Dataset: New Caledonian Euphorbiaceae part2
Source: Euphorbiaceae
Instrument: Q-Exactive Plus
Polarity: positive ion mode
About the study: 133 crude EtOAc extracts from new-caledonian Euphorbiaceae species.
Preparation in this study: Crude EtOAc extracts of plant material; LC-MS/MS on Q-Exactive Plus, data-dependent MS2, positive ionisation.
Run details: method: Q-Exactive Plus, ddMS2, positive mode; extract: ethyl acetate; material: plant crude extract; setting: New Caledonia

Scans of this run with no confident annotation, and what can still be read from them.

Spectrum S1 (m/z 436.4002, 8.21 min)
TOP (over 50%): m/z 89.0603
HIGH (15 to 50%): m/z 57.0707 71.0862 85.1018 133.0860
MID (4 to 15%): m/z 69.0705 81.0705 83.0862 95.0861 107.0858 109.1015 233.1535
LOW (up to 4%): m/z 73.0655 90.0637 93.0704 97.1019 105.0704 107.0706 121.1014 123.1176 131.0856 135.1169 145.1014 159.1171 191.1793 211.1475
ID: Fragments with one fitting formula: 109.1015 C8H13+, 107.0858 C8H11+, 95.0861 C7H11+, 89.0603 C4H9O2+, 85.1018 C6H13+, 83.0862 C6H11+, 81.0705 C6H9+, 71.0862 C5H11+, 69.0705 C5H9+, 57.0707 C4H9+.

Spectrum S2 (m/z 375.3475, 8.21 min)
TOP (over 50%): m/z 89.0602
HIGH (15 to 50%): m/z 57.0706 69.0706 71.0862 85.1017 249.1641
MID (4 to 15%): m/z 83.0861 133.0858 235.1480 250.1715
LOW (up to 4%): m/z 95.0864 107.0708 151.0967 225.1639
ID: Fragments with one fitting formula: 89.0602 C4H9O2+, 85.1017 C6H13+, 83.0861 C6H11+, 71.0862 C5H11+, 69.0706 C5H9+, 57.0706 C4H9+.

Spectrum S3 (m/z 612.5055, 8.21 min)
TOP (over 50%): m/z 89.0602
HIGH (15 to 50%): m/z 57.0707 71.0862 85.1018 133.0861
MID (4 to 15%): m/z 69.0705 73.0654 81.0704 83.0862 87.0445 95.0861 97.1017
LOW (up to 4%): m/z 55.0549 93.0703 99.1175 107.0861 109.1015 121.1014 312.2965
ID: Fragments with one fitting formula: 97.1017 C7H13+, 89.0602 C4H9O2+, 85.1018 C6H13+, 83.0862 C6H11+, 73.0654 C4H9O+, 71.0862 C5H11+, 69.0705 C5H9+, 57.0707 C4H9+.

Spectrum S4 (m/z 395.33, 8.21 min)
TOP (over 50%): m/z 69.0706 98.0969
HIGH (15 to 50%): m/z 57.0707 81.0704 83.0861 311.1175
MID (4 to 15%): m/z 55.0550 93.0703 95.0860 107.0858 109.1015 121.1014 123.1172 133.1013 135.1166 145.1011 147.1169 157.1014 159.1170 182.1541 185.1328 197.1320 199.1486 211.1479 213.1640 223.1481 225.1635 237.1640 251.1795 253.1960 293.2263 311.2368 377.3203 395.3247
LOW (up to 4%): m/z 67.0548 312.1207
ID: Fragments with one fitting formula: 157.1014 C12H13+, 109.1015 C8H13+, 107.0858 C8H11+, 98.0969 C6H12N+, 95.0860 C7H11+, 83.0861 C6H11+, 81.0704 C6H9+, 69.0706 C5H9+, 57.0707 C4H9+, 55.0550 C4H7+.

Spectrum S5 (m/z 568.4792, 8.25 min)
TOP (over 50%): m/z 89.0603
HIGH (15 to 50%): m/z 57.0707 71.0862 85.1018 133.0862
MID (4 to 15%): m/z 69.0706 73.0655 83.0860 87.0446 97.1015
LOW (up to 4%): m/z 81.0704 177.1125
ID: Fragments with one fitting formula: 89.0603 C4H9O2+, 87.0446 C4H7O2+, 85.1018 C6H13+, 73.0655 C4H9O+, 71.0862 C5H11+, 57.0707 C4H9+.

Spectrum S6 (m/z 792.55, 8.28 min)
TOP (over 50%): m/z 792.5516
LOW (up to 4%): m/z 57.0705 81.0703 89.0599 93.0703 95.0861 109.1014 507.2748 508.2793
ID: Fragments with one fitting formula: 109.1014 C8H13+, 95.0861 C7H11+, 93.0703 C7H9+, 89.0599 C4H9O2+, 81.0703 C6H9+, 57.0705 C4H9+.

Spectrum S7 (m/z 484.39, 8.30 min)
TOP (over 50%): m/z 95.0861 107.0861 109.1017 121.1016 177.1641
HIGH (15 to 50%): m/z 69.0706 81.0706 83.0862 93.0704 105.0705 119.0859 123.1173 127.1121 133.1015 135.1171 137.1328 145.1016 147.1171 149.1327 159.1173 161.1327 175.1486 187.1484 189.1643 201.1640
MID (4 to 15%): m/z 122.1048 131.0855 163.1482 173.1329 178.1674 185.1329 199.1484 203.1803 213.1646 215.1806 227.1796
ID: Fragments with one fitting formula: 137.1328 C10H17+, 131.0855 C10H11+, 127.1121 C8H15O+, 119.0859 C9H11+, 109.1017 C8H13+, 107.0861 C8H11+, 105.0705 C8H9+, 95.0861 C7H11+, 93.0704 C7H9+, 83.0862 C6H11+, 81.0706 C6H9+, 69.0706 C5H9+.

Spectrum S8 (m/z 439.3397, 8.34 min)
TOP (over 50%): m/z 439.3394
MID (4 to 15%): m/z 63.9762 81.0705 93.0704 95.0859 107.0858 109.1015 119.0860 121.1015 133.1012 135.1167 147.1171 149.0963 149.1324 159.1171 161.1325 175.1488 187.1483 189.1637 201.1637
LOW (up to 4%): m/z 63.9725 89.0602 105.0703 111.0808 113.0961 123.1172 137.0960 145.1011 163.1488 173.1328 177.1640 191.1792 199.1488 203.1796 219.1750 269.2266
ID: Fragments with one fitting formula: 119.0860 C9H11+, 111.0808 C7H11O+, 109.1015 C8H13+, 107.0858 C8H11+, 105.0703 C8H9+, 95.0859 C7H11+, 93.0704 C7H9+, 89.0602 C4H9O2+, 81.0705 C6H9+.

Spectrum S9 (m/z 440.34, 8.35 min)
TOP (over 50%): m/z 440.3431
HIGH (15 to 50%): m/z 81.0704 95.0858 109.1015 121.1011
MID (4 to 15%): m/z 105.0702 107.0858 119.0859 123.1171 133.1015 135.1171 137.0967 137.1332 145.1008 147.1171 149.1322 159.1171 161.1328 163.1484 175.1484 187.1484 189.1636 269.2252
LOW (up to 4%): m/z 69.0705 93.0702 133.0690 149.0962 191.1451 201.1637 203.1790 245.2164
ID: Fragments with one fitting formula: 137.1332 C10H17+, 137.0967 C9H13O+, 119.0859 C9H11+, 109.1015 C8H13+, 107.0858 C8H11+, 105.0702 C8H9+, 95.0858 C7H11+, 93.0702 C7H9+, 81.0704 C6H9+, 69.0705 C5H9+.

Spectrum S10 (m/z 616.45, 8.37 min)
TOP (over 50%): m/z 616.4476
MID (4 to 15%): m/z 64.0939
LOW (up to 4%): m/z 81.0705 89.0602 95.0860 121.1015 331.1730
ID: Fragments with one fitting formula: 95.0860 C7H11+, 89.0602 C4H9O2+, 81.0705 C6H9+.

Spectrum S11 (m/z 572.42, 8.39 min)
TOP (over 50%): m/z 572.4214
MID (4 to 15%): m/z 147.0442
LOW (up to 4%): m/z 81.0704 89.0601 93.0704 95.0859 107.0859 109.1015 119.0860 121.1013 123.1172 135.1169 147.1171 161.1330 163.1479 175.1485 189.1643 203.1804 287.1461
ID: Fragments with one fitting formula: 119.0860 C9H11+, 109.1015 C8H13+, 107.0859 C8H11+, 95.0859 C7H11+, 93.0704 C7H9+, 89.0601 C4H9O2+, 81.0704 C6H9+.

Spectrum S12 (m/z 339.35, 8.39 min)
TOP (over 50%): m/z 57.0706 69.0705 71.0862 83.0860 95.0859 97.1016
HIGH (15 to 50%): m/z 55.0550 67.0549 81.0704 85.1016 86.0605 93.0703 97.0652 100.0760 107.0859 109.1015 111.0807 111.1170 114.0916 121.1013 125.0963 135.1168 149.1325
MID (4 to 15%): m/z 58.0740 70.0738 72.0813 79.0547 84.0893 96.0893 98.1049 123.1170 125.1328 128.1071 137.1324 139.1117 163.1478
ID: Fragments with one fitting formula: 137.1324 C10H17+, 125.1328 C9H17+, 125.0963 C8H13O+, 114.0916 C6H12NO+, 111.1170 C8H15+, 111.0807 C7H11O+, 109.1015 C8H13+, 107.0859 C8H11+, 100.0760 C5H10NO+, 97.1016 C7H13+, 97.0652 C6H9O+, 95.0859 C7H11+, 93.0703 C7H9+, 86.0605 C4H8NO+, 85.1016 C6H13+, 83.0860 C6H11+, 81.0704 C6H9+, 79.0547 C6H7+, 72.0813 C4H10N+, 71.0862 C5H11+, 69.0705 C5H9+, 67.0549 C5H7+, 57.0706 C4H9+, 55.0550 C4H7+.

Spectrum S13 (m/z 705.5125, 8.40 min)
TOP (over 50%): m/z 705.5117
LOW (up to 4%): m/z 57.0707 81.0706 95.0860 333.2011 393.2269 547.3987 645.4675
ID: Fragments with one fitting formula: 95.0860 C7H11+, 81.0706 C6H9+, 57.0707 C4H9+.

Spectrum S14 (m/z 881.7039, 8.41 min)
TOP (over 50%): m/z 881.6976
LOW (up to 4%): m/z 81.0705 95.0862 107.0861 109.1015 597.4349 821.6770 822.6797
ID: Fragments with one fitting formula: 109.1015 C8H13+, 107.0861 C8H11+, 95.0862 C7H11+, 81.0705 C6H9+.

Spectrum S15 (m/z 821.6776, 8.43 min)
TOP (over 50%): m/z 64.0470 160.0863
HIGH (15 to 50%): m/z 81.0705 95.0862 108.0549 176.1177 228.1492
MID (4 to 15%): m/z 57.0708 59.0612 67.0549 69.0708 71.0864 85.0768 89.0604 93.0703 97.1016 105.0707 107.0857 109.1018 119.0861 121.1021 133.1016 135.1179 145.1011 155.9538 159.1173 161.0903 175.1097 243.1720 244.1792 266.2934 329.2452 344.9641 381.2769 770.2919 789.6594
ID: Fragments with one fitting formula: 119.0861 C9H11+, 109.1018 C8H13+, 107.0857 C8H11+, 105.0707 C8H9+, 97.1016 C7H13+, 95.0862 C7H11+, 93.0703 C7H9+, 89.0604 C4H9O2+, 85.0768 C4H9N2+, 81.0705 C6H9+, 71.0864 C5H11+, 69.0708 C5H9+, 67.0549 C5H7+, 59.0612 C2H7N2+, 57.0708 C4H9+.

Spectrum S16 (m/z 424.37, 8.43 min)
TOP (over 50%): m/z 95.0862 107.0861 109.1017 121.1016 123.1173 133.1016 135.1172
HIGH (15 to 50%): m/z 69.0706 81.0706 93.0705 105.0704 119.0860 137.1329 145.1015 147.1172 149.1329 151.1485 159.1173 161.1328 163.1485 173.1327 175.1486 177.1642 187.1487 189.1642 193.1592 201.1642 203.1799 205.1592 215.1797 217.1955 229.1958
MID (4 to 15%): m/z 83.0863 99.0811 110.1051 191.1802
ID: Fragments with one fitting formula: 151.1485 C11H19+, 137.1329 C10H17+, 119.0860 C9H11+, 109.1017 C8H13+, 107.0861 C8H11+, 105.0704 C8H9+, 99.0811 C6H11O+, 95.0862 C7H11+, 93.0705 C7H9+, 83.0863 C6H11+, 81.0706 C6H9+, 69.0706 C5H9+.
